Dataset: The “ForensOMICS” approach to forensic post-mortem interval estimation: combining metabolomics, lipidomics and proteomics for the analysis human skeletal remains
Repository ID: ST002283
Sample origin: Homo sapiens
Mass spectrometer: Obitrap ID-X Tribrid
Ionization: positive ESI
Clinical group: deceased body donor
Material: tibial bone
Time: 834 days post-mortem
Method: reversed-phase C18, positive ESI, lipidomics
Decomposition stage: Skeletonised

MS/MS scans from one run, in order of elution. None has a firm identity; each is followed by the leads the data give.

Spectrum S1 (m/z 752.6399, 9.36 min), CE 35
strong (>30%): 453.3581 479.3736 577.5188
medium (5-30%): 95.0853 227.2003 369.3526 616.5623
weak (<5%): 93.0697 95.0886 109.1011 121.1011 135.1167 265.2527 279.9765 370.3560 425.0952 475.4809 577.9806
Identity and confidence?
Ion formula probably C45H86NO7+.
Assigned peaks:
  577.5188 = C37H69O4+ (C8H17NO3 lost)
  479.3736 = C29H51O5+
  453.3581 = C27H49O5+
  369.3526 = C27H45+
  227.2003 = C14H27O2+
  109.1011 = C8H13+
  95.0853 = C7H11+

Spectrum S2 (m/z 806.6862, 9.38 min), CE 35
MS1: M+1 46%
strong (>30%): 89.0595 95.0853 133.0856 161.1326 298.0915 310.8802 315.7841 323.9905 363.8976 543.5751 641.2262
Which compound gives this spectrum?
Ion formula probably C49H92NO7+. This ion alone may not settle the call.

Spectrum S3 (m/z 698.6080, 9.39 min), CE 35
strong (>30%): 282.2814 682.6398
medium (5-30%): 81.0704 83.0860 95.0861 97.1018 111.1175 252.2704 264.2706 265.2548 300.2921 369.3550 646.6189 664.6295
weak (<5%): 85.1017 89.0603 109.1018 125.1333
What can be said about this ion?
The ion is C45H80NO4+. A better scan would help confirm this. Much of the strong signal is not assigned to this ion.

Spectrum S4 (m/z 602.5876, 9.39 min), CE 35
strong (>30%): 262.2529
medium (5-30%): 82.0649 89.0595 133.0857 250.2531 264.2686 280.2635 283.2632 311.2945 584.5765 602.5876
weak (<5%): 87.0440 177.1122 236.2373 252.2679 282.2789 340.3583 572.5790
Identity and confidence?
Tentatively the lipid Cer 40:2;O2 (C40H77NO3, [M+H-H2O]+). (p = 0.63) The spectrum may be mixed.
Assigned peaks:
  602.5876 = precursor
  584.5765 = C40H74NO+ (H2O lost)
  311.2945 = C20H39O2+
  283.2632 = C18H35O2+
  280.2635 = C18H34NO+
  264.2686 = C18H34N+
  262.2529 = C18H32N+
  250.2531 = C17H32N+
  236.2373 = C16H30N+
  82.0649 = C5H8N+

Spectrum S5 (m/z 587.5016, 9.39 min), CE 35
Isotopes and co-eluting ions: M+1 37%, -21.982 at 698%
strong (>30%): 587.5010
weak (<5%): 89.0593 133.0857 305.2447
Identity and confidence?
Ion formula probably C36H68NaO4+. Class: Fatty Acyls. (p = 0.90).
Assigned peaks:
  587.5010 = precursor
  305.2447 = C18H34NaO2+

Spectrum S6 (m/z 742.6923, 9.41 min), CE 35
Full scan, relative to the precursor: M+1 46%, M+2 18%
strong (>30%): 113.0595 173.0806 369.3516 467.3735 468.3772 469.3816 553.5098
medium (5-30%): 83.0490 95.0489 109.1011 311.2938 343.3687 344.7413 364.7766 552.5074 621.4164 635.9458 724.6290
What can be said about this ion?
Low-mass fragments fit 113.0595 C6H9O2+, 109.1011 C8H13+, 95.0489 C6H7O+, 83.0490 C5H7O+. No formula scored well. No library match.

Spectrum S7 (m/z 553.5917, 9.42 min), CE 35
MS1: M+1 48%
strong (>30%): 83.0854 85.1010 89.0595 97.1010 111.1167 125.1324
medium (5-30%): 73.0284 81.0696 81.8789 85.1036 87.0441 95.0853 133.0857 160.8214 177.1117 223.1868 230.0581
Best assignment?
Low-mass fragments fit 125.1324 C9H17+, 111.1167 C8H15+, 97.1010 C7H13+, 95.0853 C7H11+, 89.0595 C4H9O2+, 87.0441 C4H7O2+, 85.1010 C6H13+, 83.0854 C6H11+, 81.0696 C6H9+, 73.0284 C3H5O2+. No formula scored well. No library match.

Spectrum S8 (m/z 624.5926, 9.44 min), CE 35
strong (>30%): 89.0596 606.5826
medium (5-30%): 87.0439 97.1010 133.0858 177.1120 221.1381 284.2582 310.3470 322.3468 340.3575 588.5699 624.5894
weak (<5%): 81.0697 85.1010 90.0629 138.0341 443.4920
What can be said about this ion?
Tentatively the lipid Cer 39:1;O3 (C39H77NO4, [M+H]+). (p = 0.93) The spectrum may be mixed.
Assigned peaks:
  624.5894 = precursor
  606.5826 = C39H76NO3+ (H2O lost)
  588.5699 = C39H74NO2+ (2 H2O lost)
  340.3575 = C22H46NO+
  322.3468 = C22H44N+
  310.3470 = C21H44N+
  284.2582 = C17H34NO2+
  97.1010 = C7H13+
  87.0439 = C4H7O2+
  85.1010 = C6H13+
  81.0697 = C6H9+

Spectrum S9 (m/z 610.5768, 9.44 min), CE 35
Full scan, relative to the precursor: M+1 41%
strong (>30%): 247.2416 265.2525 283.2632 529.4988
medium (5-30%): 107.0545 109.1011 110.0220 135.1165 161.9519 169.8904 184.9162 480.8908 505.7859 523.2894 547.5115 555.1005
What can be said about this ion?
Ion formula probably C38H76NO4+. (p = 0.89).
Assigned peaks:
  529.4988 = C36H65O2+ (C2H11NO2 lost)
  283.2632 = C18H35O2+
  265.2525 = C18H33O+
  247.2416 = C18H31+
  135.1165 = C10H15+
  109.1011 = C8H13+
Ranked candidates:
  2-[(Z)-octadec-9-enoyl]oxyicosanoic acid, CCCCCCCCC=CCCCCCCCC(=O)OC(CCCCCCCCCCCCCCCCCC)C(=O)O as [M+NH4]+ 20%
  bis(2-hexadecanoyloxyethyl)-dimethylazanium, CCCCCCCCCCCCCCCC(=O)OCC[N+](C)(C)CCOC(=O)CCCCCCCCCCCCCCC as [M]+ 19%
  2-[(Z)-tetradec-9-enoyl]oxytetracosanoic acid, CCCCC=CCCCCCCCC(=O)OC(CCCCCCCCCCCCCCCCCCCCCC)C(=O)O as [M+NH4]+ 3%
  none of these 58%

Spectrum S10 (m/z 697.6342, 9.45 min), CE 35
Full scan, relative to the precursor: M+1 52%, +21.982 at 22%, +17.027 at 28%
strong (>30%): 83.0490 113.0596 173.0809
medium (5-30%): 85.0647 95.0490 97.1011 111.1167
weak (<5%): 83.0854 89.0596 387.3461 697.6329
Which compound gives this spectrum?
Ranked ion formulas (unconfirmed): C43H85O6+, score 0.83. The first would be C43H84O6 as [M+H]+. If C43H85O6+: fragment formulas: 173.0809 C8H13O4+, 113.0596 C6H9O2+, 111.1167 C8H15+, 97.1011 C7H13+, 95.0490 C6H7O+, 85.0647 C5H9O+, 83.0854 C6H11+, 83.0490 C5H7O+. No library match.

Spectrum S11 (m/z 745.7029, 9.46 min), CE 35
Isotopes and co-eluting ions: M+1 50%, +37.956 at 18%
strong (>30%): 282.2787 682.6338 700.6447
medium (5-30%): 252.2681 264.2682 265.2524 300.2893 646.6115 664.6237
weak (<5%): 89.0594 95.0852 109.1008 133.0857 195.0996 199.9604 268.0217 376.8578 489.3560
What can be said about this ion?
Precursor loses C2H7N to 700.6447. Ranked ion formulas (unconfirmed): C44H93N2O6+, score 0.77. If C44H93N2O6+: fragment formulas: 700.6447 C42H86NO6+, 682.6338 C42H84NO5+, 664.6237 C42H82NO4+, 646.6115 C42H80NO3+, 300.2893 C18H38NO2+, 282.2787 C18H36NO+, 265.2524 C18H33O+, 264.2682 C18H34N+, 252.2681 C17H34N+. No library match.

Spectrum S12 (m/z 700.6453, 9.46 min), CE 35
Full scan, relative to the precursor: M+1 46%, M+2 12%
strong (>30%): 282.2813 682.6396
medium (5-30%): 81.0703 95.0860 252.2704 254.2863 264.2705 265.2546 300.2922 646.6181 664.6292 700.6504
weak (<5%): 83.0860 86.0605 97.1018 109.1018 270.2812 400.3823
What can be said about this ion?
Ion formula probably C42H86NO6+. A better scan would help confirm this.

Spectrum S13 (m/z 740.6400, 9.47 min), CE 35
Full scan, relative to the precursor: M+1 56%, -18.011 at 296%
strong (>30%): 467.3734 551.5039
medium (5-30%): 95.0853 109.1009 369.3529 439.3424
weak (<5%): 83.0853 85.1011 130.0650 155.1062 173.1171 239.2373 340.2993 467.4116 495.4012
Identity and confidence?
Ion formula probably C44H86NO7+.
Assigned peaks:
  551.5039 = C35H67O4+ (C9H19NO3 lost)
  467.3734 = C28H51O5+
  439.3424 = C26H47O5+
  109.1009 = C8H13+
  95.0853 = C7H11+

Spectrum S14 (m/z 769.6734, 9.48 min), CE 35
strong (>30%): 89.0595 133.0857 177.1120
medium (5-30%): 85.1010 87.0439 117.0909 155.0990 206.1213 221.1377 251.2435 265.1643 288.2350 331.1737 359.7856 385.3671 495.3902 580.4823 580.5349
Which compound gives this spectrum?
Low-mass fragments fit 117.0909 C6H13O2+, 89.0595 C4H9O2+, 87.0439 C4H7O2+, 85.1010 C6H13+. No formula scored well. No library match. The spectrum may be mixed.

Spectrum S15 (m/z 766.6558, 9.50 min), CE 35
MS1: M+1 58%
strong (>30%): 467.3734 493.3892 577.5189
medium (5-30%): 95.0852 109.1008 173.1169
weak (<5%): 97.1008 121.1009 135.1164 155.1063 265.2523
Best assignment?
Ion formula probably C46H88NO7+.
Assigned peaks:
  577.5189 = C37H69O4+ (C9H19NO3 lost)
  493.3892 = C30H53O5+
  467.3734 = C28H51O5+
  265.2523 = C18H33O+
  173.1169 = C9H17O3+
  109.1008 = C8H13+
  95.0852 = C7H11+

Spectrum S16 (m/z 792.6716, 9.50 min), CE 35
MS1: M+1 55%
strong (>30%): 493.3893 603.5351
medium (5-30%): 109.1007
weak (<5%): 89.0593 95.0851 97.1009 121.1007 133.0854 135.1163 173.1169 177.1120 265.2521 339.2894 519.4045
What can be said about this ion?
Likely formula C48H86O7 ([M+NH4]+, ion C48H90NO7+). Class: Glycerolipids. (p = 0.96).
Assigned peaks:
  603.5351 = C39H71O4+ (C9H19NO3 lost)
  493.3893 = C30H53O5+
  265.2521 = C18H33O+
  109.1007 = C8H13+
  95.0851 = C7H11+

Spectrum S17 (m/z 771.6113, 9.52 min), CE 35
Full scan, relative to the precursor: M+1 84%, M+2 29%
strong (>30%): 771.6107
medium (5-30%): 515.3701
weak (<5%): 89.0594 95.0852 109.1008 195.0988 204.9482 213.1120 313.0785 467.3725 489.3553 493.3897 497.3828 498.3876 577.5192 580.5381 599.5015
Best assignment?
Ion formula probably C46H84NaO7+.
Assigned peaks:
  771.6107 = precursor
  577.5192 = C37H69O4+ (C9H15NaO3 lost)
  515.3701 = C30H52NaO5+
  497.3828 = C29H53O6+
  493.3897 = C30H53O5+
  467.3725 = C28H51O5+
  213.1120 = C11H17O4+
  195.0988 = C9H16NaO3+
  109.1008 = C8H13+
  95.0852 = C7H11+

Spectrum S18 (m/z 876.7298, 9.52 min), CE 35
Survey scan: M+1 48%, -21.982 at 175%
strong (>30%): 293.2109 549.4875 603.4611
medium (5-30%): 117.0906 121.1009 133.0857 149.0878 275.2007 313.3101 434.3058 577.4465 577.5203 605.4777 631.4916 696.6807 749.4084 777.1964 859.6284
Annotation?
Ion formula probably C53H98NO8+.
Assigned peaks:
  631.4916 = C39H67O6+
  605.4777 = C37H65O6+
  603.4611 = C37H63O6+
  577.5203 = C37H69O4+
  577.4465 = C35H61O6+
  549.4875 = C35H65O4+
  434.3058 = C29H40NO2+
  313.3101 = C20H41O2+
  293.2109 = C18H29O3+
  275.2007 = C18H27O2+
  121.1009 = C9H13+
  117.0906 = C6H13O2+

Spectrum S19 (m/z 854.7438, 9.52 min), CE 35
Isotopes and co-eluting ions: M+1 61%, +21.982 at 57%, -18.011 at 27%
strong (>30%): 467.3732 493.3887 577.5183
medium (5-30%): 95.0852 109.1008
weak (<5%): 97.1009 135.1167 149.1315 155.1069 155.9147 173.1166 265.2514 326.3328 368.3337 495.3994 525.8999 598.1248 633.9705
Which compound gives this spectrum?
Low-mass fragments fit 109.1008 C8H13+, 95.0852 C7H11+. No formula scored well. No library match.

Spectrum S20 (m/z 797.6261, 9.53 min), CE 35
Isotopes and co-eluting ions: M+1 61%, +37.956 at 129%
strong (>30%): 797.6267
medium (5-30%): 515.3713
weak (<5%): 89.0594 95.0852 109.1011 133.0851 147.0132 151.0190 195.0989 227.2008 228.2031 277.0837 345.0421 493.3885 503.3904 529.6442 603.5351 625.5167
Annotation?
Ion formula probably C48H86NaO7+.
Assigned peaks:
  797.6267 = precursor
  603.5351 = C39H71O4+ (C9H15NaO3 lost)
  493.3885 = C30H53O5+
  227.2008 = C14H27O2+
  195.0989 = C9H16NaO3+
  109.1011 = C8H13+
  95.0852 = C7H11+

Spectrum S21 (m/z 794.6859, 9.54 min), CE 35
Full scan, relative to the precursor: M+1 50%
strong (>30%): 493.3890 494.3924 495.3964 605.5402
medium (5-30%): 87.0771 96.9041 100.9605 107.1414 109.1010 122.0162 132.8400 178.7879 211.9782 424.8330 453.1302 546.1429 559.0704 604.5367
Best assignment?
Ion formula probably C48H92NO7+.

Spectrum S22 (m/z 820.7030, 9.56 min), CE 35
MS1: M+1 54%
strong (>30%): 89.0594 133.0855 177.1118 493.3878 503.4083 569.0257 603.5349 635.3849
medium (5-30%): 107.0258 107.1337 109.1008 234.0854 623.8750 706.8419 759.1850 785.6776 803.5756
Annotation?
Ion formula probably C50H94NO7+.
Assigned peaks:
  603.5349 = C39H71O4+
  503.4083 = C32H55O4+
  493.3878 = C30H53O5+
  109.1008 = C8H13+

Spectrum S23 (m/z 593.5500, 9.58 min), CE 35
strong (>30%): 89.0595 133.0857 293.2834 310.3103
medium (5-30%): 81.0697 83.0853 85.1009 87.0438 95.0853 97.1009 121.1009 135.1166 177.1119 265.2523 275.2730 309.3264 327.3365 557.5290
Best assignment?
Ion formula probably C38H73O4+. (p = 0.70) The spectrum may be mixed.
Assigned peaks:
  557.5290 = C38H69O2+ (2 H2O lost)
  293.2834 = C20H37O+
  275.2730 = C20H35+
  265.2523 = C18H33O+
  135.1166 = C10H15+
  121.1009 = C9H13+
  97.1009 = C7H13+
  95.0853 = C7H11+
  87.0438 = C4H7O2+
  85.1009 = C6H13+
  83.0853 = C6H11+
  81.0697 = C6H9+

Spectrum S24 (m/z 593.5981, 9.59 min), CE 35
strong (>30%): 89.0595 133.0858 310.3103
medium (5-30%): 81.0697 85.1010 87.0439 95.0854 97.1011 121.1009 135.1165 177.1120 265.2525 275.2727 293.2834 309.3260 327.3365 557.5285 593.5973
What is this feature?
Tentatively CCCCCCCCCCCCCCCCCC(=O)NCCNC(=O)CCCCCCCCCCCCCCCCC or a related isomer (C38H76N2O2, [M+H]+). (p = 0.59) The spectrum may be mixed.
Assigned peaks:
  593.5973 = precursor
  327.3365 = C20H43N2O+
  310.3103 = C20H40NO+
  309.3260 = C20H41N2+
  293.2834 = C20H37O+
  275.2727 = C20H35+
  265.2525 = C18H33O+
  135.1165 = C10H15+
  121.1009 = C9H13+
  97.1011 = C7H13+
  95.0854 = C7H11+
  87.0439 = C4H7O2+
  85.1010 = C6H13+
  81.0697 = C6H9+
Ranked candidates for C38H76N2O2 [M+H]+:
  CCCCCCCCCCCCCCCCCC(=O)NCCNC(=O)CCCCCCCCCCCCCCCCC 59%
  none of these 41%

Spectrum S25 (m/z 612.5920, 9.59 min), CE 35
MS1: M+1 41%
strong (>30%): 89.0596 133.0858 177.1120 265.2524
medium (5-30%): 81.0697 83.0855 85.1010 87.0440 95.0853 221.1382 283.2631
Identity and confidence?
Likely formula C38H74O4 ([M+NH4]+, ion C38H78NO4+). (p = 0.70).
Assigned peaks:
  283.2631 = C18H35O2+
  265.2524 = C18H33O+
  95.0853 = C7H11+
  87.0440 = C4H7O2+
  85.1010 = C6H13+
  83.0855 = C6H11+
  81.0697 = C6H9+
